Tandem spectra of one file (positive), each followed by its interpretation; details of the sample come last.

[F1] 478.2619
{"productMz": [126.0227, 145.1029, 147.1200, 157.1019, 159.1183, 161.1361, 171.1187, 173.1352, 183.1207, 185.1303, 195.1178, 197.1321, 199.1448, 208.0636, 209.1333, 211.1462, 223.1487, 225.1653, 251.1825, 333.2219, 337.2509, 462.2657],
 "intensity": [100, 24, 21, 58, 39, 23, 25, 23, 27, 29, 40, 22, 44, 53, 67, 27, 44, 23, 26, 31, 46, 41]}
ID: Likely formula C26H43NO7S ([M+H-2H2O]+, ion C26H40NO5S+). Eluted at 4.0 min.
Assigned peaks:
- m/z 337.2509 C24H33O+ (C2H7NO4S lost)
- m/z 251.1825 C16H27S+
- m/z 223.1487 C17H19+
- m/z 209.1333 C16H17+
- m/z 208.0636 C7H14NO4S+
- m/z 197.1321 C15H17+
- m/z 195.1178 C15H15+
- m/z 183.1207 C11H19S+
- m/z 173.1352 C10H21S+
- m/z 161.1361 C9H21S+
- m/z 159.1183 C12H15+
- m/z 157.1019 C12H13+
- m/z 147.1200 C8H19S+
- m/z 126.0227 C2H8NO3S+

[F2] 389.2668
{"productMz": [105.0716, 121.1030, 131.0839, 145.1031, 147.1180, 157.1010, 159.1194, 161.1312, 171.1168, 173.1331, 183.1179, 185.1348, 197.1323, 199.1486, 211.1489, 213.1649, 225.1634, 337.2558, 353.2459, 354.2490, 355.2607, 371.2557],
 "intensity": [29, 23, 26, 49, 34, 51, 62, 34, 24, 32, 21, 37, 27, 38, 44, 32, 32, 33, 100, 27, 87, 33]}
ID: Tentatively CC(CCC(=O)O)C1CCC2C3C(=O)C(O)C4CC(O)CCC4(C)C3CCC12C or a related isomer (C24H38O5, [M+H-H2O]+). Eluted at 4.1 min.
Structure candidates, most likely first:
- 27% 3,12-Diketocholanic acid, CC(CCC(=O)O)C1CCC2C3CCC4CC(=O)CCC4(C)C3CC(=O)C12C as [M+H]+
- 6% CC(CCC(=O)O)C1CCC2C3C(=O)C(O)C4CC(O)CCC4(C)C3CCC12C as [M+H-H2O]+
- 4% 7-Ketodeoxycholic acid, CC(CCC(=O)O)C1CCC2C3C(=O)CC4CC(O)CCC4(C)C3CC(O)C12C as [M+H-H2O]+
- 3% 3,7-Diketocholanic acid, CC(CCC(=O)O)C1CCC2C3C(=O)CC4CC(=O)CCC4(C)C3CCC12C as [M+H]+
- 3% CC(CCC(=O)O)C1CCC2C3C(=O)CC4CC(O)CCC4(C)C3C(O)CC12C as [M+H-H2O]+
- 57% not listed
Assigned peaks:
- m/z 371.2557 C24H35O3+ (H2O lost)
- m/z 353.2459 C24H33O2+ (2 H2O lost)
- m/z 225.1634 C17H21+ (C7H16O4 lost)
- m/z 213.1649 C16H21+ (C8H16O4 lost)
- m/z 211.1489 C16H19+ (C8H18O4 lost)
- m/z 199.1486 C15H19+ (C9H18O4 lost)
- m/z 197.1323 C15H17+ (C9H20O4 lost)
- m/z 183.1179 C14H15+
- m/z 173.1331 C13H17+
- m/z 171.1168 C13H15+
- m/z 161.1312 C12H17+
- m/z 157.1010 C12H13+
- m/z 147.1180 C11H15+

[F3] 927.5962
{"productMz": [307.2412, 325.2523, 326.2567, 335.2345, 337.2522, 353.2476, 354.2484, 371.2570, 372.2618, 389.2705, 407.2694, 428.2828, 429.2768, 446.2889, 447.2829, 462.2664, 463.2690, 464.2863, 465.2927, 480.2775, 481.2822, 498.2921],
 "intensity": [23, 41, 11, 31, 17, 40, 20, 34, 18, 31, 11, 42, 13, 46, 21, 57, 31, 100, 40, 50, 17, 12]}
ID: Best ion formula, uncertain: C52H83N2O12+. A better scan would help confirm this. Eluted at 4.3 min.
Assigned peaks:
- m/z 498.2921 C22H44NO11+
- m/z 464.2863 C22H42NO9+
- m/z 446.2889 C26H40NO5+
- m/z 407.2694 C26H35N2O2+
- m/z 389.2705 C24H37O4+
- m/z 354.2484 C16H36NO7+
- m/z 353.2476 C24H33O2+
- m/z 337.2522 C24H33O+
- m/z 325.2523 C23H33O+
- m/z 307.2412 C23H31+

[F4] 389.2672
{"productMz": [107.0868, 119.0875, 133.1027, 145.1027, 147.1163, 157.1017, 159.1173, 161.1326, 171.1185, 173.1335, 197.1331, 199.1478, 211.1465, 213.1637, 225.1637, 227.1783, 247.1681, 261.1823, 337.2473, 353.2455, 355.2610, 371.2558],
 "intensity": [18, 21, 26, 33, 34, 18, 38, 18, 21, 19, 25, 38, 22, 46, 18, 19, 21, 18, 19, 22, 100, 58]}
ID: Composition C24H37O4+; not identified further. Likely class: Steroids and steroid derivatives. Eluted at 4.4 min.
Assigned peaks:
- m/z 371.2558 C24H35O3+ (H2O lost)
- m/z 353.2455 C24H33O2+ (2 H2O lost)
- m/z 247.1681 C16H23O2+ (C8H14O2 lost)
- m/z 227.1783 C17H23+ (C7H14O4 lost)
- m/z 225.1637 C17H21+ (C7H16O4 lost)
- m/z 213.1637 C16H21+ (C8H16O4 lost)
- m/z 211.1465 C16H19+ (C8H18O4 lost)
- m/z 199.1478 C15H19+ (C9H18O4 lost)
- m/z 197.1331 C15H17+ (C9H20O4 lost)
- m/z 173.1335 C13H17+
- m/z 171.1185 C13H15+
- m/z 161.1326 C12H17+
- m/z 159.1173 C12H15+
- m/z 157.1017 C12H13+
- m/z 147.1163 C11H15+
- m/z 145.1027 C11H13+
- m/z 133.1027 C10H13+
- m/z 107.0868 C8H11+

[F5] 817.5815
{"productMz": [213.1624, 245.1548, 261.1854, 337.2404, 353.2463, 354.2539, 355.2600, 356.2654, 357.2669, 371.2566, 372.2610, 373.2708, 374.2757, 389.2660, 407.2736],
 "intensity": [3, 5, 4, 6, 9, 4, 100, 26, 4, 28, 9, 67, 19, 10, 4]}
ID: Composition C48H81O10+; not identified further. Eluted at 4.4 min.

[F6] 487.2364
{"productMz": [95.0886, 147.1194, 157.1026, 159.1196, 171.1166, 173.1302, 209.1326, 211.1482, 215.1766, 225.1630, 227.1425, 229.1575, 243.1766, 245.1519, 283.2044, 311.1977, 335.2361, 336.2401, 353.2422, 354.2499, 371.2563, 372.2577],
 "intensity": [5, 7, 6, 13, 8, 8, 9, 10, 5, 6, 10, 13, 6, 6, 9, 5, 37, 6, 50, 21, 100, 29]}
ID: Best ion formula, uncertain: C24H39O8S+. Much of the strong signal is not assigned to this ion. Eluted at 4.4 min.

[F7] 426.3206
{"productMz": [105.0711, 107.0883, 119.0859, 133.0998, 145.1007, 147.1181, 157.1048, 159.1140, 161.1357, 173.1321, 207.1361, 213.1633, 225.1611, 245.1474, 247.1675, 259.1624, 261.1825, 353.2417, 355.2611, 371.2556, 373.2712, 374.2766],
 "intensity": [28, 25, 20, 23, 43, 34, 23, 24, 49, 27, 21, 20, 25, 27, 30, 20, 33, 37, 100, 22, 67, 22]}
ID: Tentatively cholic acid, CC(CCC(=O)O)C1CCC2C3C(O)CC4CC(O)CCC4(C)C3CC(O)C12C or a related isomer (C24H40O5, [M+NH4]+). Eluted at 4.5 min.

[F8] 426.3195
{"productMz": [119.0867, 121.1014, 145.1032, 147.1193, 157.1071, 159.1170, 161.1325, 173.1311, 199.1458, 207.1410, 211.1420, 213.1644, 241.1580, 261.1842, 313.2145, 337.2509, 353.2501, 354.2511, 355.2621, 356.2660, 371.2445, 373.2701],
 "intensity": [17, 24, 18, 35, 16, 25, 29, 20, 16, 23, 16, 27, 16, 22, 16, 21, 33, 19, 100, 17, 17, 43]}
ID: Tentatively cholic acid, CC(CCC(=O)O)C1CCC2C3C(O)CC4CC(O)CCC4(C)C3CC(O)C12C or a related isomer (C24H40O5, [M+NH4]+). Eluted at 4.5 min.

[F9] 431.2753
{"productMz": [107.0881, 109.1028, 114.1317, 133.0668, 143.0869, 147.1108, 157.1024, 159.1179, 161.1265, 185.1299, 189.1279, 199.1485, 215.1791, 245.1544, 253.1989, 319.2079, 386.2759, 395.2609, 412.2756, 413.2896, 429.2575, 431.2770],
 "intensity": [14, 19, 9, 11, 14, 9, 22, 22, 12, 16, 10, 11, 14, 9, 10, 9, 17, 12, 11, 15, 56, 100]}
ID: Best ion formula, uncertain: C24H40NaO5+. A better scan would help confirm this. Eluted at 4.8 min.

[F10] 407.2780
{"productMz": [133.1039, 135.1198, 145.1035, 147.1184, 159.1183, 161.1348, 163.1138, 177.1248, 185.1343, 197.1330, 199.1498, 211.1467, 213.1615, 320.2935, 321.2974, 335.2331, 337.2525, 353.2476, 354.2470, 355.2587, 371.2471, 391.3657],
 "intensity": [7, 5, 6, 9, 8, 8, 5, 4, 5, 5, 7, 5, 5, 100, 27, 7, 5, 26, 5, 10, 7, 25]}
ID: Composition C24H39O5+; not identified further. Much of the strong signal is not assigned to this ion. Eluted at 4.8 min.

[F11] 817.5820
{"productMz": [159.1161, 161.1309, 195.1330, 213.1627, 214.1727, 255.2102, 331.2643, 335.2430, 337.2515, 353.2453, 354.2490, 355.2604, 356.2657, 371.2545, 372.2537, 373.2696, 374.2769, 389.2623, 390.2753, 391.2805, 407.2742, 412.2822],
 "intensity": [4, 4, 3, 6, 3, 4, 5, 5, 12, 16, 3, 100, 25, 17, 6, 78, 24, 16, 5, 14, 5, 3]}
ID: Composition C48H81O10+; not identified further. Eluted at 4.9 min.

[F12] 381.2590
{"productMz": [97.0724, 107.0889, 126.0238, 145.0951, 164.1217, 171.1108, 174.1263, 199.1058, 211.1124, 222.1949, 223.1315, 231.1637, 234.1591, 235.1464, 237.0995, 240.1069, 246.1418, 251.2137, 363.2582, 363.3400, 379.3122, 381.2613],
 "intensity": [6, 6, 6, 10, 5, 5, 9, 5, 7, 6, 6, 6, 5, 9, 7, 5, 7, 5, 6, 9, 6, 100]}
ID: Best ion formula, uncertain: C20H38NaO5+. This ion alone may not settle the call. Eluted at 5.7 min.

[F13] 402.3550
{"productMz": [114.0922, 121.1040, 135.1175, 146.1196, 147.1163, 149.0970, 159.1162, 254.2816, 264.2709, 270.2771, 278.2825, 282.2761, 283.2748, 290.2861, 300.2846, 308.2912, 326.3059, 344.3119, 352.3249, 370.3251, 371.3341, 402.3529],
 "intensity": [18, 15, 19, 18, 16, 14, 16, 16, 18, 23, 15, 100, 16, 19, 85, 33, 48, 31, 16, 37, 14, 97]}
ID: Low-mass fragments fit 135.1175 C10H15+. No confident formula. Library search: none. Eluted at 5.8 min.

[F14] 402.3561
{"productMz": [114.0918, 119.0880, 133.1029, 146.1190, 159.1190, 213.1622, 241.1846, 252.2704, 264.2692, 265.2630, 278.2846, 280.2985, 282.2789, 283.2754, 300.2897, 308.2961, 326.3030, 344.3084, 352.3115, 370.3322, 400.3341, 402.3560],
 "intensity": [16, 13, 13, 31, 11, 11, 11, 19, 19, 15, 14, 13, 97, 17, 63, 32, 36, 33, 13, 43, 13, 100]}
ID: Tentatively the lipid Cer 23:0;O3 (C23H47NO4, [M+H]+). Eluted at 5.9 min.
Assigned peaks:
- m/z 402.3560 C23H48NO4+ precursor
- m/z 370.3322 C22H44NO3+ (CH4O lost)
- m/z 326.3030 C20H40NO2+ (C3H8O2 lost)
- m/z 308.2961 C20H38NO+ (C3H10O3 lost)
- m/z 300.2897 C18H38NO2+ (C5H10O2 lost)
- m/z 282.2789 C18H36NO+ (C5H12O3 lost)
- m/z 280.2985 C19H38N+ (C4H10O4 lost)
- m/z 252.2704 C17H34N+ (C6H14O4 lost)
- m/z 213.1622 C16H21+ (C7H27NO4 lost)
- m/z 146.1190 C7H16NO2+
- m/z 114.0918 C6H12NO+

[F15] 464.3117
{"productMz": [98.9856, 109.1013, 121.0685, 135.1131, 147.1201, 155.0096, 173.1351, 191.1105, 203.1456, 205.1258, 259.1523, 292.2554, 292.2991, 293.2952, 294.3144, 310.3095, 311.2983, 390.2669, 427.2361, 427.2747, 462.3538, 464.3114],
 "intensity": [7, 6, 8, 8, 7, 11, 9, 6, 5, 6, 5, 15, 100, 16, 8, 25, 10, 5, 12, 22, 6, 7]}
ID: Tentatively the lipid LPE O-18:2 (C23H46NO6P, [M+H]+). Eluted at 6.2 min.
Assigned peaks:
- m/z 464.3114 C23H47NO6P+ precursor
- m/z 310.3095 C20H40NO+ (C3H7O5P lost)
- m/z 294.3144 C20H40N+ (C3H7O6P lost)
- m/z 292.2991 C20H38N+ (C3H9O6P lost)
- m/z 155.0096 C3H8O5P+
- m/z 109.1013 C8H13+
- m/z 98.9856 H4O4P+

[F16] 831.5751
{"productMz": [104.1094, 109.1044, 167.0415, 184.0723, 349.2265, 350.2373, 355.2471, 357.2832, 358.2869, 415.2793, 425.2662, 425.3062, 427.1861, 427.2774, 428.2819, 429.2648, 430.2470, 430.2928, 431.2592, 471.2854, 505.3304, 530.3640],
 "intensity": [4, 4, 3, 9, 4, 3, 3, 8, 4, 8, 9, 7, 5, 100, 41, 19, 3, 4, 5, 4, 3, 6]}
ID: Composition C50H80NaO8+; not identified further. This ion alone may not settle the call. Much of the strong signal is not assigned to this ion. Eluted at 6.2 min.

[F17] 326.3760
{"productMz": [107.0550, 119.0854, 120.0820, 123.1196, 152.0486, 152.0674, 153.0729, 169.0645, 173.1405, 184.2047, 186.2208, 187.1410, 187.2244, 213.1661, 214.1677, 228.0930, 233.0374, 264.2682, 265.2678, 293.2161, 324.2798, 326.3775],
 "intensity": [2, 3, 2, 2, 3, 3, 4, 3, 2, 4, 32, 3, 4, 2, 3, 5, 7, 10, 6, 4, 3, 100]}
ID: Tentatively Didecyl-dimethylammonium, CCCCCCCCCC[N+](C)(C)CCCCCCCCCC or a related isomer (C22H48N, [M]+). Eluted at 6.4 min.

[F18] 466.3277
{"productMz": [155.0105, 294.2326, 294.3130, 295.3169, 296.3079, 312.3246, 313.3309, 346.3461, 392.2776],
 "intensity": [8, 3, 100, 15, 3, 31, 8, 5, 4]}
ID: Composition C23H49NO6P+; not identified further. Eluted at 6.5 min.

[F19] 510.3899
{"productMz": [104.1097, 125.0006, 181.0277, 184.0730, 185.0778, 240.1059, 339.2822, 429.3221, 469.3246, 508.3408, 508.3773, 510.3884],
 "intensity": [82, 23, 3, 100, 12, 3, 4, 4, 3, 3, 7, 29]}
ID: Tentatively the lipid LPC O-18:0 (C26H56NO6P, [M+H]+). A better scan would help confirm this. Eluted at 6.6 min.
Assigned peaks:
- m/z 510.3884 C26H57NO6P+ precursor
- m/z 184.0730 C5H15NO4P+
- m/z 125.0006 C2H6O4P+

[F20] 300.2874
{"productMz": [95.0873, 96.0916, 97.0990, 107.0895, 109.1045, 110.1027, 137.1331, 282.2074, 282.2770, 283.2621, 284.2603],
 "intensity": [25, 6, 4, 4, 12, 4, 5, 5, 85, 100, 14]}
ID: Tentatively Palmitoylethanolamide, CCCCCCCCCCCCCCCC(=O)NCCO or a related isomer (C18H37NO2, [M+H]+). A better scan would help confirm this. Eluted at 6.7 min.
Structure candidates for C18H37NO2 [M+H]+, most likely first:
- 67% Palmitoylethanolamide, CCCCCCCCCCCCCCCC(=O)NCCO
- 14% N-(3-hydroxypropyl)pentadecanamide, CCCCCCCCCCCCCCC(=O)NCCCO
- 19% not listed
Assigned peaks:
- m/z 284.2603 C17H34NO2+ (CH4 lost)
- m/z 283.2621 C18H35O2+ (NH3 lost)
- m/z 282.2770 C18H36NO+ (H2O lost)
- m/z 137.1331 C10H17+ (C8H21NO2 lost)

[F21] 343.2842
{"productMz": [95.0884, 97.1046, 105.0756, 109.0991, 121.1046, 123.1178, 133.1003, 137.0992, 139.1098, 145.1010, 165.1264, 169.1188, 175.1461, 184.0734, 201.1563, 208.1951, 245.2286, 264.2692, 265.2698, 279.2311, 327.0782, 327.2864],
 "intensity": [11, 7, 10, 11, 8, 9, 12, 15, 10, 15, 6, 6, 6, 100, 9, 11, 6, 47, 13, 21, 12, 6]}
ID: Low-mass fragments fit 123.1178 C9H15+. No confident formula. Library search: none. Eluted at 7.1 min.

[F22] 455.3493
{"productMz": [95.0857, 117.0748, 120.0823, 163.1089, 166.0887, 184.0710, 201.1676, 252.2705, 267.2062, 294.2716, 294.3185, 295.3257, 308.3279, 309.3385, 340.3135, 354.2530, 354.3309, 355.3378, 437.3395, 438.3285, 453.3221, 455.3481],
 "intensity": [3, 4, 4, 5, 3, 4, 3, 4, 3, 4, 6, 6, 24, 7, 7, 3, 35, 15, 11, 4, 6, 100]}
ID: Precursor loses H2O to 437.3395, C8H13NO5 to 252.2705. Low-mass fragments fit 95.0857 C7H11+. No confident formula. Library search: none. Eluted at 7.7 min.

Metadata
Source given for the study: animalia
Acquired on: maXis
Preparation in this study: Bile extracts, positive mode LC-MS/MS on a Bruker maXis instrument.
Method: positive mode LC-MS/MS, maXis
Material: bile
Dataset: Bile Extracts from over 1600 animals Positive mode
Keywords: Bile Acids, Animals, Bile Salts
Repository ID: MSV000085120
